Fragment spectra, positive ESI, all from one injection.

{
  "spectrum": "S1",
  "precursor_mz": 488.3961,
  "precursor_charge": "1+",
  "peaks": {"57.071": [49, "C4H9+"], "59.061": 7, "67.055": [7, "C5H7+"], "73.029": 3, "91.929": 8, "91.935": 5, "109.102": [11, "C8H13+"], "127.112": [45, "C8H15O+"], "327.254": [100, "C19H35O4+"], "328.258": 13}
}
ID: Best ion formula, uncertain: C27H54NO6+. Retention time: 8.7 min.

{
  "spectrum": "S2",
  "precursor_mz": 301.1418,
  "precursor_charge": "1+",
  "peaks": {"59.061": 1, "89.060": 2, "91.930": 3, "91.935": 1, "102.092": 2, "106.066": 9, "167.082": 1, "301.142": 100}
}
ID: Fragments with one fitting formula: 106.066 C7H8N+, 89.060 C4H9O2+, 59.061 C2H7N2+. Retention time: 8.7 min.

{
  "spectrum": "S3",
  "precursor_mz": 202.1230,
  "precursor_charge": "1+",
  "peaks": {"173.084": 1, "174.092": [42, "C11H12NO+"], "175.095": 3, "202.123": [100, "C13H16NO+ (precursor)"]}
}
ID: [M+H]+ of C13H15NO; best candidate, uncertain: 6-ethoxy-2,4-dimethylquinoline, CCOc1ccc2nc(C)cc(C)c2c1. Retention time: 8.7 min.
Possible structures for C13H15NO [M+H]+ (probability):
67% 6-ethoxy-2,4-dimethylquinoline, CCOc1ccc2nc(C)cc(C)c2c1
33% something else

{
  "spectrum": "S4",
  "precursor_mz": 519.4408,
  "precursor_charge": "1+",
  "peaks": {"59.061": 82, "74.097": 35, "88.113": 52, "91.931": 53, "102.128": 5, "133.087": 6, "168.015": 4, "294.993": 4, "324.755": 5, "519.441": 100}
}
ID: Ion formula C31H60NaO4+; adduct and structure open. This ion alone may not settle the call. Some main peaks are unassigned, so the spectrum may be mixed. Retention time: 8.8 min.

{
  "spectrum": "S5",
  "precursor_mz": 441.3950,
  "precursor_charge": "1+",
  "peaks": {"55.933": 4, "57.071": [21, "C4H9+"], "59.061": 100, "71.086": [36, "C5H11+"], "85.102": [21, "C6H13+"], "88.112": 6, "91.930": 36, "101.060": [33, "C5H9O2+"], "111.045": [32, "C6H7O2+"], "129.055": [41, "C6H9O3+"], "147.066": [23, "C6H11O4+"], "169.830": 4, "311.259": [6, "C19H35O3+"], "320.880": 5}
}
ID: Likely formula C27H52O4 ([M+H]+, ion C27H53O4+). Likely class: Fatty Acyls. Retention time: 8.8 min.
Possible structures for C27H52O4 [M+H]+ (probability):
14% CCCCCCCCCCCCCOC(=O)CCCCC(=O)OCCCCCCCC (in silico)
86% something else

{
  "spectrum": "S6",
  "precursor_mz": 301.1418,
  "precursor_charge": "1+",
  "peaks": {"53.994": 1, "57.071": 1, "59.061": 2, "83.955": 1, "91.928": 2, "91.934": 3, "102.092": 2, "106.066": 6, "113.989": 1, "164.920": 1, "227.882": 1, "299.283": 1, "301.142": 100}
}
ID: Fragments with one fitting formula: 106.066 C7H8N+, 59.061 C2H7N2+, 57.071 C4H9+. Retention time: 8.8 min.

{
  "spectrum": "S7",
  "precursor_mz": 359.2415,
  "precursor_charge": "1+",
  "peaks": {"57.071": [14, "C4H9+"], "63.064": 2, "71.086": [5, "C5H11+"], "85.102": [6, "C6H13+"], "95.086": [11, "C7H11+"], "109.102": [3, "C8H13+"], "119.021": 3, "167.151": 2, "341.306": 10, "359.241": [100, "C17H36NaO6+ (precursor)"]}
}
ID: Likely formula C17H36O6 ([M+Na]+, ion C17H36NaO6+). Likely class: Organooxygen compounds. This ion alone may not settle the call. Retention time: 8.8 min.

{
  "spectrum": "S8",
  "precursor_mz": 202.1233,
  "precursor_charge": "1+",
  "peaks": {"173.084": 1, "174.092": [43, "C11H12NO+"], "175.095": 4, "202.123": [100, "C13H16NO+ (precursor)"]}
}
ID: [M+H]+ of C13H15NO; best candidate, uncertain: 6-ethoxy-2,4-dimethylquinoline, CCOc1ccc2nc(C)cc(C)c2c1. Likely class: Quinolines and derivatives. Retention time: 8.9 min.
Possible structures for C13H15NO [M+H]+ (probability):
67% 6-ethoxy-2,4-dimethylquinoline, CCOc1ccc2nc(C)cc(C)c2c1
33% something else

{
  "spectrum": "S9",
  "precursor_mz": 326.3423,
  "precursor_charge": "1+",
  "peaks": {"57.071": [3, "C4H9+"], "59.061": 1, "71.086": [2, "C5H11+"], "74.061": [17, "C3H8NO+"], "85.102": [1, "C6H13+"], "87.044": 1, "91.929": 4, "91.935": 1, "101.043": 1, "103.076": 1, "161.204": 1, "184.187": 1, "265.070": 1, "284.331": [1, "C19H42N+"], "326.343": [100, "C21H44NO+ (precursor)"]}
}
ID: Likely formula C21H43NO ([M+H]+, ion C21H44NO+). Likely class: Carboxylic acids and derivatives. A better scan would help confirm this. Retention time: 8.9 min.
Possible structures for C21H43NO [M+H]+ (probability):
44% N-methyl-N-octadecylacetamide, CCCCCCCCCCCCCCCCCCN(C)C(C)=O
56% something else

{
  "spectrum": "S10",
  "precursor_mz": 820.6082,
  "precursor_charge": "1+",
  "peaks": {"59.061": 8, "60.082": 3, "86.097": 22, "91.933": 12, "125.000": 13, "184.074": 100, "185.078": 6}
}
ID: Fragments with one fitting formula: 86.097 C5H12N+, 59.061 C2H7N2+. Retention time: 8.9 min.

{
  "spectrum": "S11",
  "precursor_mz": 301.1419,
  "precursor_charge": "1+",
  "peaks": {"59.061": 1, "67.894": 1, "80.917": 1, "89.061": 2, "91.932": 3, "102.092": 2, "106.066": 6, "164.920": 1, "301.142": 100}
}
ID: Fragments with one fitting formula: 106.066 C7H8N+, 89.061 C4H9O2+, 59.061 C2H7N2+. Retention time: 9.0 min.

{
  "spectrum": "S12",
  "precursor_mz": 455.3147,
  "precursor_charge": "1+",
  "peaks": {"59.061": 10, "66.098": 3, "71.086": [8, "C5H11+"], "85.102": [6, "C6H13+"], "91.929": 15, "95.972": 3, "101.060": [8, "C5H9O2+"], "111.044": [6, "C6H7O2+"], "114.944": 4, "162.798": 3, "171.006": 4, "301.142": [5, "C16H22NaO4+"], "413.267": [100, "C24H38NaO4+"], "414.271": 62, "455.311": [23, "C27H44NaO4+ (precursor)"]}
}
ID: Best ion formula, uncertain: C27H44NaO4+. Retention time: 9.0 min.
Possible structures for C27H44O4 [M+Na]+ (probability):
29% 1-O-hexadecyl 2-O-propan-2-yl benzene-1,2-dicarboxylate, CCCCCCCCCCCCCCCCOC(=O)c1ccccc1C(=O)OC(C)C
71% something else

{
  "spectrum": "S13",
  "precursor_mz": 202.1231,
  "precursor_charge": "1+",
  "peaks": {"173.084": 2, "174.092": [43, "C11H12NO+"], "175.096": 3, "202.123": [100, "C13H16NO+ (precursor)"]}
}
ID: [M+H]+ of C13H15NO; best candidate, uncertain: 6-ethoxy-2,4-dimethylquinoline, CCOc1ccc2nc(C)cc(C)c2c1. Likely class: Quinolines and derivatives. Retention time: 9.0 min.
Possible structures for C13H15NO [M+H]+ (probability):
67% 6-ethoxy-2,4-dimethylquinoline, CCOc1ccc2nc(C)cc(C)c2c1
33% something else

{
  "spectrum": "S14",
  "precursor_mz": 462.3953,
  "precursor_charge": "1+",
  "peaks": {"57.071": [8, "C4H9+"], "59.061": 65, "69.071": [11, "C5H9+"], "71.086": [7, "C5H11+"], "81.071": [5, "C6H9+"], "83.086": [11, "C6H11+"], "85.102": 4, "88.113": [20, "C5H14N+"], "91.927": 4, "91.933": 13, "137.060": [9, "C8H9O2+"], "138.092": [8, "C8H12NO+"], "139.076": [13, "C8H11O2+"], "154.087": [45, "C8H12NO2+"], "164.071": [10, "C9H10NO2+"], "180.102": [16, "C10H14NO2+"], "182.081": [13, "C9H12NO3+"], "192.102": [5, "C11H14NO2+"], "417.378": 3, "444.385": [100, "C29H50NO2+"], "445.387": 26, "462.396": [71, "C29H52NO3+ (precursor)"]}
}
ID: Best ion formula, uncertain: C29H52NO3+. A better scan would help confirm this. Retention time: 9.0 min.

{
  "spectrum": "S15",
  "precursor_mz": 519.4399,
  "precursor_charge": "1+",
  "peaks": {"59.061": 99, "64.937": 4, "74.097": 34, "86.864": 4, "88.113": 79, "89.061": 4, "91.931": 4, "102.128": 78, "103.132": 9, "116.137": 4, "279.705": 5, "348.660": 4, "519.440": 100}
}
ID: Ion formula C31H60NaO4+; adduct and structure open. This ion alone may not settle the call. Some main peaks are unassigned, so the spectrum may be mixed. Retention time: 9.1 min.

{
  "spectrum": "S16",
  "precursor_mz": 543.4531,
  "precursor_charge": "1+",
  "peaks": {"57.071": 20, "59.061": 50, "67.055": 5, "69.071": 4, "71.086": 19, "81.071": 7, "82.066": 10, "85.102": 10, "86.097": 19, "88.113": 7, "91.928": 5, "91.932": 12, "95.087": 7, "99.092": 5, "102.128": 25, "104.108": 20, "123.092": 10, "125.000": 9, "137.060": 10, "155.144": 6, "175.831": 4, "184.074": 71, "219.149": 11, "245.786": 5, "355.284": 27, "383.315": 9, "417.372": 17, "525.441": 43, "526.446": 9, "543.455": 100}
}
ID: Fragments with one fitting formula: 104.108 C5H14NO+, 102.128 C6H16N+, 99.092 C5H11N2+, 95.087 C7H11+, 88.113 C5H14N+, 86.097 C5H12N+, 85.102 C6H13+, 82.066 C5H8N+, 81.071 C6H9+, 71.086 C5H11+, 69.071 C5H9+, 67.055 C5H7+, 59.061 C2H7N2+, 57.071 C4H9+. Retention time: 9.2 min.

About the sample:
Organism: Homo sapiens
Acquired on: Q-Exactive
Preparation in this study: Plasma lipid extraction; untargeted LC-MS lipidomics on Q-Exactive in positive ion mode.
Method: positive mode LC-MS, Q-Exactive
Clinical group: normal control
Material: plasma
Project: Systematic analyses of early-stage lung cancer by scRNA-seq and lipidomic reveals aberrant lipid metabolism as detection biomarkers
